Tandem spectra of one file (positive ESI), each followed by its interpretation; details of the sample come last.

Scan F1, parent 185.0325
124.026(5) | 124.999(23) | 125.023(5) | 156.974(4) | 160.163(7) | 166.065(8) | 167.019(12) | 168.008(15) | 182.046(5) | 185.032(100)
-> Best ion formula, uncertain: C5H10KN2O3+. This ion alone may not settle the call. Retention time: 0.3 min.

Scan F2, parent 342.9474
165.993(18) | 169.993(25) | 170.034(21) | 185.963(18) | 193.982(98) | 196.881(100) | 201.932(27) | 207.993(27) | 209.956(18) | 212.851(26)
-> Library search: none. Candidate ion formulas, none certain: C10H10BrFKN2O3+ (score 0.15, explains 78%). Retention time: 0.3 min.

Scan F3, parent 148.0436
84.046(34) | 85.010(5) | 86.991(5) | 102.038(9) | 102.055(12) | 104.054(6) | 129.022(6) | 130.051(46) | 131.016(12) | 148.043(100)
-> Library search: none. Formula: undetermined. Neutral losses: NH3 to 131.016, CH2O2 to 102.038. By mass alone: 102.055 C4H8NO2+, 84.046 C4H6NO+. Retention time: 0.4 min.

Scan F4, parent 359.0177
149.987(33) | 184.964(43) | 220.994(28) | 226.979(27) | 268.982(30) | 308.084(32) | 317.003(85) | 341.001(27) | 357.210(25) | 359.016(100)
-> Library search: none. Formula: undetermined. Neutral losses: C2H2O to 317.003. Retention time: 0.6 min.

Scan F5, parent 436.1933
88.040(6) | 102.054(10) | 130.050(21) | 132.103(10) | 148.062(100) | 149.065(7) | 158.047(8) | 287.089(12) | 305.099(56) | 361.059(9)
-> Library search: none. Formula: undetermined. By mass alone: 132.103 C6H14NO2+, 102.054 C4H8NO2+, 88.040 C3H6NO2+. Retention time: 0.6 min.

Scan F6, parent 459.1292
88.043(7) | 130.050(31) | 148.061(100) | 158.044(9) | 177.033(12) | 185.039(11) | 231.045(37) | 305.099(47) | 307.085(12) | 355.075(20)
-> Reads as metal adduct ion. Confidence 0.52. Retention time: 0.7 min.

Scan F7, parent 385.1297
134.028(88) C4H8NO2S+ | 136.020(6) C7H6NS+ | 136.062(100) | 137.066(16) | 152.058(6) | 250.073(15) | 293.207(6) | 316.960(6) | 361.110(6) | 385.130(56) C14H21N6O5S+ precursor
-> Tentatively S-adenosylhomocysteine, Nc1ncnc2c1ncn2C1OC(CSCCC(N)C(=O)O)C(O)C1O (C14H20N6O5S, [M+H]+). Likely class: 5'-deoxyribonucleosides. Confidence 0.58. Retention time: 0.9 min.
Chance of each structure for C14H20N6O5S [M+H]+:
58% S-adenosylhomocysteine, Nc1ncnc2c1ncn2C1OC(CSCCC(N)C(=O)O)C(O)C1O
4% Nc1ncnc2c1ncn2C1OC(CSCCC(N)OC=O)C(O)C1O
4% COC(=O)C(N)CSCC1OC(n2cnc3c(N)ncnc32)C(O)C1O (in silico)
3% Nc1ncnc2c1ncn2C1OC(C(S)CCC(N)C(=O)O)C(O)C1O
31% other

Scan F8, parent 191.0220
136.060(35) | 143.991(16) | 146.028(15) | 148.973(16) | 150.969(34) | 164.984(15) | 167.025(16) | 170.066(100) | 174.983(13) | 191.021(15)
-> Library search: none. Formula: undetermined. Neutral losses: C3H6 to 148.973. Retention time: 0.9 min.

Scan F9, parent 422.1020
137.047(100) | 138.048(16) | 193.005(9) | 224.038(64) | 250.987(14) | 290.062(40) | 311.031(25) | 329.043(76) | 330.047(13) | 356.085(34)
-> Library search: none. Candidate ion formulas, none certain: C18H20N3O7S+ (score 0.26, explains 97%). Retention time: 1.1 min.

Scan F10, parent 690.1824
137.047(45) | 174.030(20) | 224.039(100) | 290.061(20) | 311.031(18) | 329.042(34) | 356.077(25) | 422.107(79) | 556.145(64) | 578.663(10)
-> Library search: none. Candidate ion formulas, none certain: C35H32NO14+ (score 0.15, explains 93%); C33H33NNaO14+ (score 0.08, explains 96%). Retention time: 1.1 min.

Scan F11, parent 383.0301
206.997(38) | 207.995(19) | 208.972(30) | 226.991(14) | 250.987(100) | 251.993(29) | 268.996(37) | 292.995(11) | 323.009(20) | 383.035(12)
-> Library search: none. Candidate ion formulas, none certain: C13H11N4O8S+ (score 0.13, explains 86%). Neutral losses: C2H4O2 to 323.009, C5H8O4 to 250.987, C6H8O6 to 206.997. Retention time: 1.2 min.

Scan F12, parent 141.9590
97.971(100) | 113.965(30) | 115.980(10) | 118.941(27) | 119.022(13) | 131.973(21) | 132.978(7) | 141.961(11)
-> Reads as inorganic or metal-containing ion. Confidence 0.80. Retention time: 1.4 min.

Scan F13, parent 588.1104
97.027(10) C5H5O2+ | 136.062(100) | 137.066(10) | 207.066(5) | 330.062(6) | 348.066(19) | 428.039(23) | 524.064(9) | 542.066(30) C15H22N5O13P2+ | 588.108(78) C17H28N5O14P2+ precursor
-> [M+H]+ of C17H27N5O14P2; a weak lead is CCOC1OC(COP(=O)(O)OP(=O)(O)OCC2OC(n3cnc4c(N)ncnc43)C(O)C2O)C(O)C1O or something close to it. Likely class: Purine nucleotides. Confidence 0.70. Retention time: 1.6 min.
Chance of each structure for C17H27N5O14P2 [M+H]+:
70% CCOC1OC(COP(=O)(O)OP(=O)(O)OCC2OC(n3cnc4c(N)ncnc43)C(O)C2O)C(O)C1O
30% other

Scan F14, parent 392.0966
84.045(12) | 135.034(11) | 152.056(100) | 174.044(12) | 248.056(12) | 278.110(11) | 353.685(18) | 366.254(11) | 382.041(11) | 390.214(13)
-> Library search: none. Formula: undetermined. By mass alone: 84.045 C4H6NO+. Retention time: 1.7 min.

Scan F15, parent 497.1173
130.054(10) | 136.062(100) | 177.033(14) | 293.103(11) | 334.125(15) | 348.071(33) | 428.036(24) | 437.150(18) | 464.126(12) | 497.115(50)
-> Best ion formula, uncertain: C18H22N6O9P+. A better scan would help confirm this. Confidence 0.73. Retention time: 1.8 min.
Chance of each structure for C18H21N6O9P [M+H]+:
24% 2-Amino-3-hydroxy-4-methylbenzoyl-AMP, Cc1ccc(C(=O)OP(=O)(O)OCC2OC(n3cnc4c(N)ncnc43)C(O)C2O)c(N)c1O
3% Cc1ncc(COP(=O)(O)OC2C(CO)OC(n3cnc4c(N)ncnc43)C2O)c(C=O)c1O
73% other

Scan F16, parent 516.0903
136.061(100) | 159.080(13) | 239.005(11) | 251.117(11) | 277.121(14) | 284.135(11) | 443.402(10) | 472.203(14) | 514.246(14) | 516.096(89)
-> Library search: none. Formula: undetermined. Retention time: 1.8 min.

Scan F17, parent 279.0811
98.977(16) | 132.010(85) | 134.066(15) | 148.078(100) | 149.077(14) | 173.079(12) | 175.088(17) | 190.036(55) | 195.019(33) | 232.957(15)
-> Best ion formula, uncertain: C13H15N2O3S+. Retention time: 1.8 min.

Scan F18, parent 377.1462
117.061(9) | 172.090(10) | 195.070(8) C4H11N4O5+ | 216.076(17) C11H10N3O2+ | 243.087(78) | 284.074(8) | 320.119(9) | 346.934(11) | 353.190(8) | 377.144(100) C17H21N4O6+ precursor
-> Tentatively Riboflavin, Cc1cc2nc3c(=O)[nH]c(=O)nc-3n(CC(O)C(O)C(O)CO)c2cc1C (C17H20N4O6, [M+H]+). Likely class: Pteridines and derivatives. Confidence 0.58. Retention time: 2.0 min.
Chance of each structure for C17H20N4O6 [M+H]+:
58% Riboflavin, Cc1cc2nc3c(=O)[nH]c(=O)nc-3n(CC(O)C(O)C(O)CO)c2cc1C
13% Cc1ccc2c(nc3c(=O)[nH]c(=O)nc-3n2CC(O)C(O)C(O)CO)c1C
29% other

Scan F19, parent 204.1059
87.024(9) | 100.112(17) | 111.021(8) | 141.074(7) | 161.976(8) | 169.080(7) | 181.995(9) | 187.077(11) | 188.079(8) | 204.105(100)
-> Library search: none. Formula: undetermined. Neutral losses: NH3 to 187.077. By mass alone: 100.112 C6H14N+. Retention time: 2.2 min.

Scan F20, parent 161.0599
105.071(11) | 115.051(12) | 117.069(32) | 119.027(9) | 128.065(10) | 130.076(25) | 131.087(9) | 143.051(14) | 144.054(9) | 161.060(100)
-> Ion C10H9O2+, likely [M+H]+ of C10H8O2; structure open. Retention time: 2.2 min.

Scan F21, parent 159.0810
91.055(35) C7H7+ | 98.978(10) | 117.072(10) | 117.961(11) | 119.049(25) C8H7O+ | 128.064(14) | 129.070(31) C10H9+ | 131.086(100) C10H11+ | 132.089(9) | 159.081(84) C11H11O+ precursor
-> Composition C11H11O+; not identified further. A better scan would help confirm this. Confidence 0.98. Retention time: 2.2 min.

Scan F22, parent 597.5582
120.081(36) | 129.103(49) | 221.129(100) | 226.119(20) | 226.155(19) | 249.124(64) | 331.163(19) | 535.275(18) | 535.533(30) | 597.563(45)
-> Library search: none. Candidate ion formulas, none certain: C36H73N2O4+ (score 0.42, explains 84%). By mass alone: 120.081 C8H10N+. Retention time: 2.2 min.

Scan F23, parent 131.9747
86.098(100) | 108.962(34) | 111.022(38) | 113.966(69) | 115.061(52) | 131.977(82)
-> Probably not a sample metabolite as such: iron adduct ion, FeC2H6NO2+. A better scan would help confirm this. Confidence 0.93. Retention time: 2.4 min.

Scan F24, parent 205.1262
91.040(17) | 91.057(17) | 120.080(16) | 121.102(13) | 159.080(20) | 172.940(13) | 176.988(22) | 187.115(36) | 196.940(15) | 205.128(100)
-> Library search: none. Formula: undetermined. Neutral losses: H2O to 187.115. Retention time: 2.6 min.

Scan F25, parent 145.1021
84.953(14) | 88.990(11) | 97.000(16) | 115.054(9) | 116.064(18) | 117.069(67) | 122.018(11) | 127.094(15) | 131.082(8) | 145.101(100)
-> Best ion formula, uncertain: C11H13+. Retention time: 2.7 min.

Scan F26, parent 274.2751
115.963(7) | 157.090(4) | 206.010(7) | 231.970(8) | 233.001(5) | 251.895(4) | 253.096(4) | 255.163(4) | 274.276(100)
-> Best ion formula, uncertain: C16H36NO2+. Retention time: 3.1 min.

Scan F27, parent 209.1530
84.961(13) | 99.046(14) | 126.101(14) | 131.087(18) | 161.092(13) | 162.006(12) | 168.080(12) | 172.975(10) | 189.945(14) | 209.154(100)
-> Best ion formula, uncertain: C13H21O2+. A better scan would help confirm this. Much of the strong signal is not assigned to this ion. Retention time: 3.3 min.

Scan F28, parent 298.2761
79.059(9) | 123.115(8) | 172.912(12) | 250.258(24) | 253.010(11) | 259.015(9) | 260.974(10) | 275.971(15) | 280.263(100) C18H34NO+ | 281.269(14)
-> Best ion formula, uncertain: C18H36NO2+. Confidence 0.83. Retention time: 3.4 min.

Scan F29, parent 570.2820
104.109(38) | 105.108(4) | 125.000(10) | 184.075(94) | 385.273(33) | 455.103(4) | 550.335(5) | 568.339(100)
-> Composition C28H45NO9P+; not identified further. A better scan would help confirm this. Retention time: 4.1 min.

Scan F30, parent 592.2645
207.998(5) | 385.278(8) | 487.225(7) | 503.181(8) C24H33NaO8P+ | 505.235(40) | 506.235(8) | 521.190(9) C24H35NaO9P+ | 570.279(6) | 590.320(8) | 592.264(100) C28H44NNaO9P+ precursor
-> Probably LPS 22:6, C28H44NO9P, as [M+Na]+. This ion alone may not settle the call. Confidence 0.75. Retention time: 4.2 min.

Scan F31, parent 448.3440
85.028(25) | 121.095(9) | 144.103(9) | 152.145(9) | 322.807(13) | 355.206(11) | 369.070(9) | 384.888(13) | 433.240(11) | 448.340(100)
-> Best ion formula, uncertain: C27H46NO4+. Retention time: 4.5 min.

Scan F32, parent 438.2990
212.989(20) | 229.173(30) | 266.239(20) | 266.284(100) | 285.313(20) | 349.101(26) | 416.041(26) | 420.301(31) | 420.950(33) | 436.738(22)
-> Best ion formula, uncertain: C21H45NO6P+. Retention time: 4.6 min.

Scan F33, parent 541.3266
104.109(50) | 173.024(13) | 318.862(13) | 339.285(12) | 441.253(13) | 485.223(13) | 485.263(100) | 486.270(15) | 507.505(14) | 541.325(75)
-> Best ion formula, uncertain: C24H50N2O9P+. This ion alone may not settle the call. Retention time: 4.7 min.

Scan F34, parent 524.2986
88.041(49) | 104.107(38) C5H14NO+ | 125.002(14) | 155.011(22) | 173.024(17) | 184.073(97) | 339.288(82) C21H39O3+ | 340.288(17) | 419.261(13) | 522.353(100)
-> Composition C24H47NO9P+; not identified further. Likely class: Glycerophospholipids. Confidence 1.00. Retention time: 4.8 min.

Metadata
Organism: Mus musculus
Instrument: maXis
Health: autism spectrum disorder model
Dataset: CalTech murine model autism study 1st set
